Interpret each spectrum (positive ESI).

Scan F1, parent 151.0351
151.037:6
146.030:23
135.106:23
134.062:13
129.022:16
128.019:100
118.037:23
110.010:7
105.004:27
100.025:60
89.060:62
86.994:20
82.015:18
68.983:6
Reads as magnesium adduct ion (MgC5H7N2O2+). Observed at 11.0 min.

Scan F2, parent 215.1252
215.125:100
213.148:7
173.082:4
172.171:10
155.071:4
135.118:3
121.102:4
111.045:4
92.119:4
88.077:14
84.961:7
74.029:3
No formula scored well. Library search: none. Observed at 11.1 min.

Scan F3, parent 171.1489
171.149:100 (C9H19N2O+ precursor)
89.072:83 (C3H9N2O+ (loss of C6H10))
83.086:19 (C6H11+ (loss of C3H8N2O))
72.045:68 (C3H6NO+ (loss of C6H13N))
55.055:10 (C4H7+)
Likely formula C9H18N2O ([M+H]+, ion C9H19N2O+). Observed at 11.1 min.
Ranked candidates for C9H18N2O [M+H]+: 0.28 3-Cyclohexyl-1,1-dimethylurea, CN(C)C(=O)NC1CCCCC1; 0.72 other

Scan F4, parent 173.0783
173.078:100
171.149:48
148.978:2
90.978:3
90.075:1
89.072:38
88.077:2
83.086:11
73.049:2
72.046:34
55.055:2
Ion formula C6H14NaO4+; adduct and structure open. This ion alone may not settle the call. Observed at 11.1 min.

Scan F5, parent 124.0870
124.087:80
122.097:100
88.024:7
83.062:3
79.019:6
Best ion formula, uncertain: C6H10N3+. Observed at 11.1 min.

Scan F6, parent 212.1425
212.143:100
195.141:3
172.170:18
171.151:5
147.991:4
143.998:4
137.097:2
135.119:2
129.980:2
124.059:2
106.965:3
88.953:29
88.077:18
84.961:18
Low-mass fragments fit 135.119 C10H15+, 88.077 C4H10NO+. No formula scored well. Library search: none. Observed at 11.1 min.

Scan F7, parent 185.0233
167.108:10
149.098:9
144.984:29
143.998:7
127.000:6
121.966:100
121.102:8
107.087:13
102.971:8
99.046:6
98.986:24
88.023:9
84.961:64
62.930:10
Likely inorganic or metal-containing ion. Observed at 11.1 min.

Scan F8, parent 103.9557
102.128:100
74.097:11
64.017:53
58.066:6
No formula scored well. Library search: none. Observed at 11.2 min.

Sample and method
Species named by the depositors: Law enforcement seizures, Powder
Material: seized new psychoactive substance powder dissolved in methanol
Extract: methanol
Study: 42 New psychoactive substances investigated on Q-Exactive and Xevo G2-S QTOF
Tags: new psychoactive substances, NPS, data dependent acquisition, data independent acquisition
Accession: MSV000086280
